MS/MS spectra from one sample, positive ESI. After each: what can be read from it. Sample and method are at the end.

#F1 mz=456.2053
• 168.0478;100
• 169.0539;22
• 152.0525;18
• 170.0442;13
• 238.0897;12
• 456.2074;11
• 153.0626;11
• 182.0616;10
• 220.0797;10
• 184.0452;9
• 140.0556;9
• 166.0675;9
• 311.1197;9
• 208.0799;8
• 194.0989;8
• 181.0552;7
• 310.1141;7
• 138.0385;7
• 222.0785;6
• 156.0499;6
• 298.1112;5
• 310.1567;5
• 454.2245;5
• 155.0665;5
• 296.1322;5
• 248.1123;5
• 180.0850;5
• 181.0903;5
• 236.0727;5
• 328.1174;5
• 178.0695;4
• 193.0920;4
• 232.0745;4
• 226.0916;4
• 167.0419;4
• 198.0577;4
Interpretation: Candidate ion formulas, none certain: C22H34NO7S+ (96% of fragment height). RT = 321 s

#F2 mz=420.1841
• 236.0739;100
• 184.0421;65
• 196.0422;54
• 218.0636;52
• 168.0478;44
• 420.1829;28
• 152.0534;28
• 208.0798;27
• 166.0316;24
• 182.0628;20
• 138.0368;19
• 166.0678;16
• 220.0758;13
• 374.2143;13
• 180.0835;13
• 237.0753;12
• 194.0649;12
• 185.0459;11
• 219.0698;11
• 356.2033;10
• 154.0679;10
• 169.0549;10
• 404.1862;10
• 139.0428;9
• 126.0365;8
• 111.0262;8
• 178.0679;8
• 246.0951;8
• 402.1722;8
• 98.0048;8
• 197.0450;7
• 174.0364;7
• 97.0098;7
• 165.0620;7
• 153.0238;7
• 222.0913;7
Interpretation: Candidate ion formulas, none certain: C22H30NO5S+ (93% of fragment height). The first would be C22H29NO5S as [M+H]+. Under C22H30NO5S+: peaks explained: 402.1722 C22H28NO4S+, 246.0951 C14H16NOS+, 236.0739 C12H14NO2S+, 222.0913 C15H12NO+, 220.0758 C15H10NO+, 218.0636 C12H12NOS+, 196.0422 C9H10NO2S+, 184.0421 C8H10NO2S+, 182.0628 C9H12NOS+, 174.0364 C10H8NS+, 166.0316 C8H8NOS+, 126.0365 C6H8NS+, 111.0262 C6H7S+, 98.0048 C4H4NS+, 97.0098 C5H5S+. RT = 322 s

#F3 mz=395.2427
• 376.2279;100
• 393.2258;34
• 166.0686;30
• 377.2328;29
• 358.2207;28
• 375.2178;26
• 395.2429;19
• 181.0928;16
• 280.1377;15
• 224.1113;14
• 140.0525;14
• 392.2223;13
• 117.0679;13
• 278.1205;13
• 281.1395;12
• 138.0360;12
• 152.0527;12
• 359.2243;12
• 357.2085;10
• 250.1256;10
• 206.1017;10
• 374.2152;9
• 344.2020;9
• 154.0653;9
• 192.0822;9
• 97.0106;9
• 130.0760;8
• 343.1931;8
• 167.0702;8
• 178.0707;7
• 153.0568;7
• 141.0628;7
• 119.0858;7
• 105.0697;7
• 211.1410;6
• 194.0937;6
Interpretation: Fragments with one fitting formula: 119.0858 C9H11+, 105.0697 C8H9+. RT = 324 s

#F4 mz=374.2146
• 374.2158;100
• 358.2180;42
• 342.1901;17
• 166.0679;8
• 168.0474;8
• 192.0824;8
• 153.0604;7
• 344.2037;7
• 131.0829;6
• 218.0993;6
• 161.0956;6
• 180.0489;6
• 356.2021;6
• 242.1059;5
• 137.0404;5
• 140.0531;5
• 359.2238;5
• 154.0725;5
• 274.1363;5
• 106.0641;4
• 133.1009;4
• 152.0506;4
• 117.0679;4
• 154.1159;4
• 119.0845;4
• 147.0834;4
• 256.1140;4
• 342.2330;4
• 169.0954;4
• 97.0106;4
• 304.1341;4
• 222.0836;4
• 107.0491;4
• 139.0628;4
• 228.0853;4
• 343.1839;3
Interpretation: Tentative composition C22H32NO2S+. This ion alone may not settle the call. RT = 317 s

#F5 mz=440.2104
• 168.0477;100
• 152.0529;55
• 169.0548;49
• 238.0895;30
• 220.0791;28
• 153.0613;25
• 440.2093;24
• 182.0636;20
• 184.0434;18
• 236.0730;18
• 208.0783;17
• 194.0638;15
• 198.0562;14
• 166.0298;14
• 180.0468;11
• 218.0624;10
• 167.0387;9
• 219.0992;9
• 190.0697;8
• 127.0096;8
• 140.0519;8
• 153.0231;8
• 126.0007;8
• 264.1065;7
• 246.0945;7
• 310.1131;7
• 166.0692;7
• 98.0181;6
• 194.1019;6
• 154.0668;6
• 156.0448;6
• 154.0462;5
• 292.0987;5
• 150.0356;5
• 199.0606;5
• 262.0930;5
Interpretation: Candidate ion formulas, none certain: C22H34NO6S+ (97% of fragment height). RT = 322 s

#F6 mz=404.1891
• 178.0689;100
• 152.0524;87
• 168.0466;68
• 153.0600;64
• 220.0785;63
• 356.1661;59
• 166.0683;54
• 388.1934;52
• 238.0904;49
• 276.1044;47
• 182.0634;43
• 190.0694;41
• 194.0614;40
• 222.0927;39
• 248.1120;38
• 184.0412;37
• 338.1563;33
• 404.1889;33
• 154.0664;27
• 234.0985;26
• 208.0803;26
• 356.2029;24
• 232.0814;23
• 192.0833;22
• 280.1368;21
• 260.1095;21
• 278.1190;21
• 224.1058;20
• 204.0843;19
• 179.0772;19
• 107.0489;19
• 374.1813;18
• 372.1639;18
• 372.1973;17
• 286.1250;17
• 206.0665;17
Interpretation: Tentative composition C22H30NO4S+. RT = 335 s.
Fragment ions: 404.1889: C22H30NO4S+ (precursor) | 372.1639: C21H26NO3S+ loss of CH4O | 356.1661: C21H26NO2S+ loss of CH4O2 | 338.1563: C21H24NOS+ loss of CH6O3 | 286.1250: C17H20NOS+ loss of C5H10O3 | 280.1368: C15H22NO2S+ loss of C7H8O2 | 278.1190: C15H20NO2S+ loss of C7H10O2 | 276.1044: C15H18NO2S+ loss of C7H12O2 | 260.1095: C15H18NOS+ loss of C7H12O3 | 238.0904: C12H16NO2S+ loss of C10H14O2 | 222.0927: C15H12NO+ loss of C7H18O3S | 220.0785: C12H14NOS+ loss of C10H16O3 | 204.0843: C12H14NS+ | 192.0833: C11H14NS+ | 190.0694: C11H12NS+ | 182.0634: C9H12NOS+ | 179.0772: C10H13NS+• | 107.0489: C7H7O+

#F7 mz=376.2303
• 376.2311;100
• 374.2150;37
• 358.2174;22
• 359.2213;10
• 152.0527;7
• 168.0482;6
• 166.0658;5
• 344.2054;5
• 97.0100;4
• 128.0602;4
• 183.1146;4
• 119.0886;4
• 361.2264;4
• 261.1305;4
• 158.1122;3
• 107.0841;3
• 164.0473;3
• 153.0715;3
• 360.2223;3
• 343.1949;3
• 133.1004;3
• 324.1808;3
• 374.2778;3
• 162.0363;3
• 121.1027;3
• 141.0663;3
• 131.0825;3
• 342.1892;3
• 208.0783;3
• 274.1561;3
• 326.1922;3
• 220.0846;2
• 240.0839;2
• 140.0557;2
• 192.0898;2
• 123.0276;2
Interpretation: Candidate ion formulas, none certain: C22H34NO2S+ (62% of fragment height). Losses from the precursor: H2O to 358.2174, CH4O to 344.2054. Fragments with one fitting formula: 133.1004 C10H13+. RT = 314 s

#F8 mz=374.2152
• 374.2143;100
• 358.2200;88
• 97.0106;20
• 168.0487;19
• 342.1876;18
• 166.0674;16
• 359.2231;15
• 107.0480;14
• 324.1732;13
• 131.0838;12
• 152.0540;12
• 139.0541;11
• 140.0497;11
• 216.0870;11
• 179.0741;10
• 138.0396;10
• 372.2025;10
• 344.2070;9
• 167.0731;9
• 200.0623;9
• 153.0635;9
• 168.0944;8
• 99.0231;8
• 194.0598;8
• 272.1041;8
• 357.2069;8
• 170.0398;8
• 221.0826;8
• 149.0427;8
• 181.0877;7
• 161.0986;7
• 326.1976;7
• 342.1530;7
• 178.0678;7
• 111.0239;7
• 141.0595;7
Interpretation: Tentative composition C22H32NO2S+. May be an in-source fragment. RT = 307 s

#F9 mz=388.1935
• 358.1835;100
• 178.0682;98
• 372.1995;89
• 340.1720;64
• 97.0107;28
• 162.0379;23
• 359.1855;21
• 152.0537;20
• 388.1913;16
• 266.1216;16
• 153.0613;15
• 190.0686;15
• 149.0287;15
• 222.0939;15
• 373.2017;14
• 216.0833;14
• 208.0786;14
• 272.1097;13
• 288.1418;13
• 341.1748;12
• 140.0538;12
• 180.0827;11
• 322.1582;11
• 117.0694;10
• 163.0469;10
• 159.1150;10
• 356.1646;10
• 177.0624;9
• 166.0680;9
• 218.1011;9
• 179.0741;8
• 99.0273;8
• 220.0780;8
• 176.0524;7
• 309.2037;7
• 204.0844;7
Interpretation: Candidate ion formulas, none certain: C22H30NO3S+ (88% of fragment height). The first would be C22H29NO3S as [M+H]+. Under C22H30NO3S+: assigned ions: 358.1835 C21H28NO2S+, 340.1720 C21H26NOS+, 288.1418 C17H22NOS+, 272.1097 C16H18NOS+, 266.1216 C14H20NO2S+, 222.0939 C12H16NOS+, 220.0780 C12H14NOS+, 218.1011 C13H16NS+, 216.0833 C13H14NS+, 204.0844 C12H14NS+, 190.0686 C11H12NS+, 176.0524 C10H10NS+, 162.0379 C9H8NS+, 117.0694 C9H9+, 99.0273 C5H7S+, 97.0107 C5H5S+. Losses from the precursor: CH2O to 358.1835. RT = 300 s

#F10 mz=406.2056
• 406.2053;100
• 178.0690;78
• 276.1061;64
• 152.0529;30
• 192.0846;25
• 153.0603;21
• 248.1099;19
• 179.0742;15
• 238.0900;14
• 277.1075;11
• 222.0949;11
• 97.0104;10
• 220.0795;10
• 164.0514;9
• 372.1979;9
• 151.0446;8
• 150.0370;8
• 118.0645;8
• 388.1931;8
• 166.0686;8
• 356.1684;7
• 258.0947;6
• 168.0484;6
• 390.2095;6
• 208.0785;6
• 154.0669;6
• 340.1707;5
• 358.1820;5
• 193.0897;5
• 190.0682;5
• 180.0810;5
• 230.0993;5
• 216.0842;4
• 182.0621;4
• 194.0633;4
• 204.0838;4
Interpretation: Candidate ion formulas, none certain: C22H32NO4S+ (92% of fragment height). The first would be C22H31NO4S as [M+H]+. Under C22H32NO4S+: main product ions: 388.1931 C22H30NO3S+, 358.1820 C21H28NO2S+, 356.1684 C21H26NO2S+, 276.1061 C15H18NO2S+, 258.0947 C15H16NOS+, 248.1099 C14H18NOS+, 238.0900 C12H16NO2S+, 230.0993 C14H16NS+, 222.0949 C12H16NOS+, 220.0795 C12H14NOS+, 216.0842 C13H14NS+, 204.0838 C12H14NS+, 194.0633 C10H12NOS+, 192.0846 C11H14NS+, 190.0682 C11H12NS+, 182.0621 C9H12NOS+, 150.0370 C8H8NS+, 118.0645 C8H8N+, 97.0104 C5H5S+. Losses from the precursor: H2O to 388.1931. RT = 311 s

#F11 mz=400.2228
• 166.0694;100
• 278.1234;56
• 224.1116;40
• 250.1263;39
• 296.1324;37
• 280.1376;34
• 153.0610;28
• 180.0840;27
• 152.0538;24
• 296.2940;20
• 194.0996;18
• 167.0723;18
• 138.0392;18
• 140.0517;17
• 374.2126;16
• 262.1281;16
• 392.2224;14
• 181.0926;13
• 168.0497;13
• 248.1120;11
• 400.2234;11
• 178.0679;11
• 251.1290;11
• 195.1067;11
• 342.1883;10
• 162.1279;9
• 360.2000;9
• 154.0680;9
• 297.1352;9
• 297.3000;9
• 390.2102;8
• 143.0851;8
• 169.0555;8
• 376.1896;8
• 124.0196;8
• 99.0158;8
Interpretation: Fragments with one fitting formula: 162.1279 C11H16N+, 143.0851 C11H11+. RT = 332 s

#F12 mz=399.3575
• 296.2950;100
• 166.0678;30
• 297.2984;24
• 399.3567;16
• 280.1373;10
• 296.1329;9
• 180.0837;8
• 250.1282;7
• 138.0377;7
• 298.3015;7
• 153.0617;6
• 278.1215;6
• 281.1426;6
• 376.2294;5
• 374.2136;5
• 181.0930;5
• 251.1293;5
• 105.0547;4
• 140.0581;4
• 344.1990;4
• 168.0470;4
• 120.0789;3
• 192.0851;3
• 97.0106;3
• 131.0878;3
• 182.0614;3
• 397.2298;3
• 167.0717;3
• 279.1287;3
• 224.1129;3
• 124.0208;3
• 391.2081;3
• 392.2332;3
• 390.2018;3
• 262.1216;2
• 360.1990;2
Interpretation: Likely formula C23H46N2O3 ([M+H]+, ion C23H47N2O3+). RT = 300 s.
Fragment ions: 399.3567: C23H47N2O3+ (precursor) | 296.2950: C19H38NO+ loss of C4H9NO2 | 105.0547: C4H9O3+
Ranked candidates for C23H46N2O3 [M+H]+: pendecamaine, CCCCCCCCCCCCCCCC(=O)NCCC[N+](C)(C)CC(=O)[O-] 50% | none of these 50%

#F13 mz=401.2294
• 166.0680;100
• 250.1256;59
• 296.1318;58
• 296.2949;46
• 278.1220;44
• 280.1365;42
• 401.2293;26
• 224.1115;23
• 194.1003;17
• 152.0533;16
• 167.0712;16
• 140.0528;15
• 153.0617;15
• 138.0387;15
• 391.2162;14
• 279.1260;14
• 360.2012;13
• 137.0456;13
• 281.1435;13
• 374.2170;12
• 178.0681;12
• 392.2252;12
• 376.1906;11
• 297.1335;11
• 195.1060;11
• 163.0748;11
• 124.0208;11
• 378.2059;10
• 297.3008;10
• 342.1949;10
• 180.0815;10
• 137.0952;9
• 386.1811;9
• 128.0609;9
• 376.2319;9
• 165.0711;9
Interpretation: Tentative composition C22H34NaO5+. This scan alone may not settle the call. Much of the strong signal is not assigned to this ion. RT = 314 s

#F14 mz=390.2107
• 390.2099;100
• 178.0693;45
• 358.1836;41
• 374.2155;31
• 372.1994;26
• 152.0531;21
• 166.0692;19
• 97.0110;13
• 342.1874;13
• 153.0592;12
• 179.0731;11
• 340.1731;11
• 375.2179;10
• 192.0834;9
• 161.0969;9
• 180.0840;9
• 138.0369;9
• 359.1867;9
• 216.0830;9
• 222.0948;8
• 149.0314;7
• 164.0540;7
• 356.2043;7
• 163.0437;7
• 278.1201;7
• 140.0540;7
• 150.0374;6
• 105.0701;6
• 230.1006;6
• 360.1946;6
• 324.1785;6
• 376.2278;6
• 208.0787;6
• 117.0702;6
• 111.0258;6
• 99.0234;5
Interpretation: Likely formula C22H31NO3S ([M+H]+, ion C22H32NO3S+). RT = 307 s.
Fragment ions: 390.2099: C22H32NO3S+ (precursor) | 372.1994: C22H30NO2S+ loss of H2O | 358.1836: C21H28NO2S+ loss of CH4O | 342.1874: C21H28NOS+ loss of CH4O2 | 340.1731: C21H26NOS+ loss of CH6O2 | 324.1785: C21H26NS+ loss of CH6O3 | 278.1201: C15H20NO2S+ loss of C7H12O | 230.1006: C14H16NS+ loss of C8H16O3 | 222.0948: C12H16NOS+ loss of C10H16O2 | 216.0830: C13H14NS+ loss of C9H18O3 | 192.0834: C11H14NS+ loss of C11H18O3 | 161.0969: C11H13O+ | 150.0374: C8H8NS+ | 117.0702: C9H9+ | 111.0258: C6H7S+ | 105.0701: C8H9+ | 97.0110: C5H5S+

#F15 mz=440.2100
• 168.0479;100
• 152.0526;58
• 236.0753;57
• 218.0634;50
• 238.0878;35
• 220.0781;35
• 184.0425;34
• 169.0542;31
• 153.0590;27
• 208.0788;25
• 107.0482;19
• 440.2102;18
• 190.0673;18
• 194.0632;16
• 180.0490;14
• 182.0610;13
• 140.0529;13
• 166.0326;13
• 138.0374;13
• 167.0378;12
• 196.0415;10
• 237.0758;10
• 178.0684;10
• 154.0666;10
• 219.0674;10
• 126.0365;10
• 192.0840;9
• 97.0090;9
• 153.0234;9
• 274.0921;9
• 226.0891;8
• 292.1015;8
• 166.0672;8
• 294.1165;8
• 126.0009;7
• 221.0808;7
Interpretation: Candidate ion formulas, none certain: C22H34NO6S+ (95% of fragment height). Under C22H34NO6S+: assigned ions: 294.1165 C15H20NO3S+, 292.1015 C15H18NO3S+, 238.0878 C12H16NO2S+, 236.0753 C12H14NO2S+, 226.0891 C11H16NO2S+, 220.0781 C12H14NOS+, 218.0634 C12H12NOS+, 196.0415 C9H10NO2S+, 194.0632 C10H12NOS+, 192.0840 C11H14NS+, 190.0673 C11H12NS+, 184.0425 C8H10NO2S+, 180.0490 C5H10NO6+, 167.0378 C5H11O4S+, 166.0326 C8H8NOS+, 126.0365 C6H8NS+, 126.0009 C5H4NOS+, 107.0482 C7H7O+. RT = 305 s

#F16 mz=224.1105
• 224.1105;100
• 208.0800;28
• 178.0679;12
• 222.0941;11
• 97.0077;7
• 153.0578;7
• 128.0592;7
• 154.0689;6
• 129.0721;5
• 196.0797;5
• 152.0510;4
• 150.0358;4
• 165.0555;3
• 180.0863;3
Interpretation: Likely formula C12H17NOS ([M+H]+, ion C12H18NOS+). RT = 314 s.
Fragment ions: 196.0797: C10H14NOS+ loss of C2H4 | 129.0721: C7H13S+ loss of C5H5NO
Ranked candidates for C12H17NOS [M+H]+: Tiletamine, CCNC1(c2cccs2)CCCCC1=O 30% | none of these 70%

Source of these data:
Source: Cyanobacteria
Mass spectrometer: maXis
Project: Cyanobacteria Plate 32 33 34
MassIVE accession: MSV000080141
